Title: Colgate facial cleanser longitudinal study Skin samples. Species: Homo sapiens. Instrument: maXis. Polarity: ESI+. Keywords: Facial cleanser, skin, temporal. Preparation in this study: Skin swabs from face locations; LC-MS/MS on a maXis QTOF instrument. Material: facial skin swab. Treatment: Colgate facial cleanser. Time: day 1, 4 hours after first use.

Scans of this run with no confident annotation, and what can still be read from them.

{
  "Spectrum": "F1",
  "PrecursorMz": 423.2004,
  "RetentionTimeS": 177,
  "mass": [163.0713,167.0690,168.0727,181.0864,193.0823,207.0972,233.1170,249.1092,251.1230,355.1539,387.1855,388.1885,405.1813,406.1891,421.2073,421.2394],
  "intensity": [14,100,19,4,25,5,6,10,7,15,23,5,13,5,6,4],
  "label": ["","C9H11O3+","","C10H13O3+","","","C14H17O3+ (C8H14O5 lost)","","","C21H23O5+ (CH8O3 lost)","","","","","",""]
}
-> Likely formula C22H30O8 ([M+H]+, ion C22H31O8+). This scan alone may not settle the call. Estimated probability 0.75.
Chance of each structure for C22H30O8 [M+H]+: 5,5'-Dimethoxysecoisolariciresinol, COc1cc(CC(CO)C(CO)Cc2cc(OC)c(O)c(OC)c2)cc(OC)c1O 21%; other 79%

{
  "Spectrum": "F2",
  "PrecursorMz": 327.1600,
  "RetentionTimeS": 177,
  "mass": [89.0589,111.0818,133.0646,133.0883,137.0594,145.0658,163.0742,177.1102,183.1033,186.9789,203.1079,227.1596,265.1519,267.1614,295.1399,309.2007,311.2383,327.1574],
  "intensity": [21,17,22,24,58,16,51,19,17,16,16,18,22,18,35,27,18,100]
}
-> Ion formula probably C20H23O4+.

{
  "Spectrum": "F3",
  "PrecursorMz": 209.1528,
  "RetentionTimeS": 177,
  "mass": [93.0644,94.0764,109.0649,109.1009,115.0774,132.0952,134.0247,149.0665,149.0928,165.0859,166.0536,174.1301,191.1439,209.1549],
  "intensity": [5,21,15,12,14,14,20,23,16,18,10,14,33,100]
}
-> Ion formula probably C13H21O2+.

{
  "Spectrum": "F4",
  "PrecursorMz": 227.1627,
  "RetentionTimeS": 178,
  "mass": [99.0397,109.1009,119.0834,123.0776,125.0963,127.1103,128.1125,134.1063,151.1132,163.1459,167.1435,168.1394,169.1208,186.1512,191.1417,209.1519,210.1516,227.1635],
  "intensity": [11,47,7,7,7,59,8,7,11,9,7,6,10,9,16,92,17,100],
  "label": ["","C8H13+ (C5H10O3 lost)","","","C8H13O+ (C5H10O2 lost)","C8H15O+ (C5H8O2 lost)","","","","","C11H19O+ (C2H4O2 lost)","","C10H17O2+ (C3H6O lost)","","C13H19O+ (2 H2O lost)","C13H21O2+ (H2O lost)","","C13H23O3+ (precursor)"]
}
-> Likely formula C13H22O3 ([M+H]+, ion C13H23O3+). Estimated probability 0.84.
Chance of each structure for C13H22O3 [M+H]+: 6,6-dimethyl-2,5,10-undecanetrione, CC(=O)CCCC(C)(C)C(=O)CCC(C)=O 18%; other 82%

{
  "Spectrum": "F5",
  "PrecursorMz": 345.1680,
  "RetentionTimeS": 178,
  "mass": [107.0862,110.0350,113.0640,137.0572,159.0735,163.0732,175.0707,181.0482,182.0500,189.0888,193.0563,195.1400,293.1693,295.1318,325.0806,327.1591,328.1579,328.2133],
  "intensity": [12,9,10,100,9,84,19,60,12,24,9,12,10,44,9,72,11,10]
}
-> Likely formula C20H24O5 ([M+H]+, ion C20H25O5+). Much of the strong signal is not assigned to this ion.

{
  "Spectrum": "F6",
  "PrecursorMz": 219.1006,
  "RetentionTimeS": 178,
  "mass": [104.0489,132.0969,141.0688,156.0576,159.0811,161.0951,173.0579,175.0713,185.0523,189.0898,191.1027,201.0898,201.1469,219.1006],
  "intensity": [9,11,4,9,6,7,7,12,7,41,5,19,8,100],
  "label": ["","","C11H9+ (C2H6O3 lost)","","C11H11O+ (C2H4O2 lost)","C11H13O+ (C2H2O2 lost)","","","","C12H13O2+ (CH2O lost)","","C13H13O2+ (H2O lost)","","C13H15O3+ (precursor)"]
}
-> Likely formula C13H14O3 ([M+H]+, ion C13H15O3+). Estimated probability 0.72.
Chance of each structure for C13H14O3 [M+H]+: 2-[5-(2-methoxyphenyl)furan-3-yl]ethanol, COc1ccccc1-c1cc(CCO)co1 7%; 4,5-dimethoxytricyclo[6.2.1.02,7]undeca-2,4,6-trien-9-one, COc1cc2c(cc1OC)C1CC2CC1=O 3%; other 90%

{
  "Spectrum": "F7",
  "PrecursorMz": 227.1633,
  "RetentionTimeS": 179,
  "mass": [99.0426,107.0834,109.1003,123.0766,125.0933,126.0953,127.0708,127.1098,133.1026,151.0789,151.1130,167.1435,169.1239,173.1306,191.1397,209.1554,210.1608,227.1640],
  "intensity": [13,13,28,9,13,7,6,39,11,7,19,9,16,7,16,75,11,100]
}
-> Composition C13H23O3+; not identified further. This scan alone may not settle the call.

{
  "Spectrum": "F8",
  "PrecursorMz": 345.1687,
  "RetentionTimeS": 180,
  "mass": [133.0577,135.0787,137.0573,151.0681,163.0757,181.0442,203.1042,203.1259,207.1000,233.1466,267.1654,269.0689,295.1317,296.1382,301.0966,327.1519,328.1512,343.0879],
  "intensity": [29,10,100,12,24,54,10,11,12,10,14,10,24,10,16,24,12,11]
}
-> Likely formula C20H24O5 ([M+H]+, ion C20H25O5+). Much of the strong signal is not assigned to this ion.

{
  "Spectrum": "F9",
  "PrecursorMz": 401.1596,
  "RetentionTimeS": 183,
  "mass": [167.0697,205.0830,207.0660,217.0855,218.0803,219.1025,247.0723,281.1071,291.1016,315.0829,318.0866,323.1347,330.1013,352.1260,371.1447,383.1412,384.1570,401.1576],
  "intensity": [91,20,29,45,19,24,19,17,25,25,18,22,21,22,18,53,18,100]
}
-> Composition C22H25O7+; not identified further.

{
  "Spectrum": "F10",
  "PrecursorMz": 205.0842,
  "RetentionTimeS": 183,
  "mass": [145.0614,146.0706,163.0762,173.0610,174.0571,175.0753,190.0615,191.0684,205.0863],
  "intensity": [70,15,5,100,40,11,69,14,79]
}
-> Ion formula probably C12H13O3+. This scan alone may not settle the call.

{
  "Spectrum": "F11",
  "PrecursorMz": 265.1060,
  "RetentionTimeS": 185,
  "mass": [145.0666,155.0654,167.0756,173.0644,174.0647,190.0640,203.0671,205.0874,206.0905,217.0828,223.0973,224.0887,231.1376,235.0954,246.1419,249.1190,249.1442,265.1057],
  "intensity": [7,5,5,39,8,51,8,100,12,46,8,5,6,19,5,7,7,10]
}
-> Composition C14H17O5+; not identified further. This scan alone may not settle the call.

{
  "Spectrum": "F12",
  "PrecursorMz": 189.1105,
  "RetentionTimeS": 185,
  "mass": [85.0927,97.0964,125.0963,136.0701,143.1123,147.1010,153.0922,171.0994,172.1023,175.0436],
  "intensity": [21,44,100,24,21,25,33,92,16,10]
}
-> Precursor loses H2O to 171.0994, C2H2O to 147.1010.

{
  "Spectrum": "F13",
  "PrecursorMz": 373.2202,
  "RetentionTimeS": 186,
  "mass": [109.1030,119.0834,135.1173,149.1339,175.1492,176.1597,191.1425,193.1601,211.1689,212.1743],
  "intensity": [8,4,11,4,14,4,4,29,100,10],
  "label": ["","","C10H15+","","C13H19+ (C6H14O7 lost)","","C13H19O+ (C6H14O6 lost)","","C13H23O2+ (C6H10O5 lost)",""]
}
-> Likely formula C19H32O7 ([M+H]+, ion C19H33O7+). This scan alone may not settle the call. Estimated probability 0.89.

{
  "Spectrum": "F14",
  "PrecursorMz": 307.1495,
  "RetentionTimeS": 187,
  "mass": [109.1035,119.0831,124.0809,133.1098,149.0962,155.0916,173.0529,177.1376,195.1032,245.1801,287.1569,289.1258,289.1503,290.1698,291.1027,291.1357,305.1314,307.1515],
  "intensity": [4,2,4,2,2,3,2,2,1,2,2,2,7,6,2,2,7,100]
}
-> Ion formula probably C15H24NaO5+. This scan alone may not settle the call.

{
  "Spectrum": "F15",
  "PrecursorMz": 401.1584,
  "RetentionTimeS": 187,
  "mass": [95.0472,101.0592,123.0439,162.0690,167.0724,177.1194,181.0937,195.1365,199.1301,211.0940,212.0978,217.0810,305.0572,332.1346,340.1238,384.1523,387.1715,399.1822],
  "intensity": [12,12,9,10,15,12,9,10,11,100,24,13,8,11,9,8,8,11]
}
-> Composition C22H25O7+; not identified further. This scan alone may not settle the call. Much of the strong signal is not assigned to this ion.
